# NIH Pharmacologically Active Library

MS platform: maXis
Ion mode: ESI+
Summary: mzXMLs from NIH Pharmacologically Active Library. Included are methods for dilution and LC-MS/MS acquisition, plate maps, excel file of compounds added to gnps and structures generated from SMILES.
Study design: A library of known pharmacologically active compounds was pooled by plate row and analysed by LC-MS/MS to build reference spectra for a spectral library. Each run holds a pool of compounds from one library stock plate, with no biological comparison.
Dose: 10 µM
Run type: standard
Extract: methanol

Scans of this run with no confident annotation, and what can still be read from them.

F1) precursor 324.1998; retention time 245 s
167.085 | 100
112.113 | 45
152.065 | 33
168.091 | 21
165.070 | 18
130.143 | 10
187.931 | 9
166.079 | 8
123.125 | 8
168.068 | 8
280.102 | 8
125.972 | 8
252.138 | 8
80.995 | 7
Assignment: Ion C21H26NO2+, likely [M+H]+ of C21H25NO2; structure open.
Assigned peaks: m/z 80.995 C4HO2+ | m/z 112.113 C7H14N+ | m/z 165.070 C13H9+ | m/z 167.085 C13H11+ | m/z 252.138 C17H18NO+ (C4H8O lost)

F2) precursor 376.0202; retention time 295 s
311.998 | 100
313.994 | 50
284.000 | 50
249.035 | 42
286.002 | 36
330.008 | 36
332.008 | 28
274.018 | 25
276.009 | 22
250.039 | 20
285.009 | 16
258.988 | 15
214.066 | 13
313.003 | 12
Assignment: Tentative composition C15H10ClF3NO5+.
Assigned peaks: m/z 285.009 C13H8ClF2O3+ (C2H2FNO2 lost)
Structure candidates for C15H9ClF3NO5 [M+H]+, most likely first: COC(=O)c1cc(Oc2ccc(C(F)(F)F)cc2Cl)ccc1[N+](=O)[O-] 0.40 | not listed 0.60

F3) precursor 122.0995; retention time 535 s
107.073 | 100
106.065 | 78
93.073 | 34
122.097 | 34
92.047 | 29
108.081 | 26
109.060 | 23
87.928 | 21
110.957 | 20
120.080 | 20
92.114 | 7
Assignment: Ion C8H12N+, likely [M+H]+ of C8H11N; structure open.
Assigned peaks: m/z 106.065 C7H8N+ (CH4 lost) | m/z 108.081 C7H10N+ (CH2 lost) | m/z 122.097 C8H12N+ precursor
Structure candidates for C8H11N [M+H]+, most likely first: N,N-Dimethylaniline, CN(C)c1ccccc1 0.16 | 2,4,6-Trimethylpyridine, Cc1cc(C)nc(C)c1 0.04 | not listed 0.80

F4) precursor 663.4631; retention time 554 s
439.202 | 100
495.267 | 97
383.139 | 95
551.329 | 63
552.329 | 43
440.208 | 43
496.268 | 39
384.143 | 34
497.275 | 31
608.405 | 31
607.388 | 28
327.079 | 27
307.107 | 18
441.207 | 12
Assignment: Likely Tris(2,4-di-tert-butylphenyl)phosphate, CC(C)(C)c1ccc(OP(=O)(Oc2ccc(C(C)(C)C)cc2C(C)(C)C)Oc2ccc(C(C)(C)C)cc2C(C)(C)C)c(C(C)(C)C)c1 (C42H63O4P, [M+H]+).
Assigned peaks: m/z 383.139 C22H24O4P+ | m/z 439.202 C26H32O4P+ | m/z 495.267 C30H40O4P+ | m/z 497.275 C30H42O4P+ | m/z 551.329 C34H48O4P+ | m/z 607.388 C38H56O4P+ (C4H8 lost)
Structure candidates for C42H63O4P [M+H]+, most likely first: Tris(2,4-di-tert-butylphenyl)phosphate, CC(C)(C)c1ccc(OP(=O)(Oc2ccc(C(C)(C)C)cc2C(C)(C)C)Oc2ccc(C(C)(C)C)cc2C(C)(C)C)c(C(C)(C)C)c1 0.78 | not listed 0.22
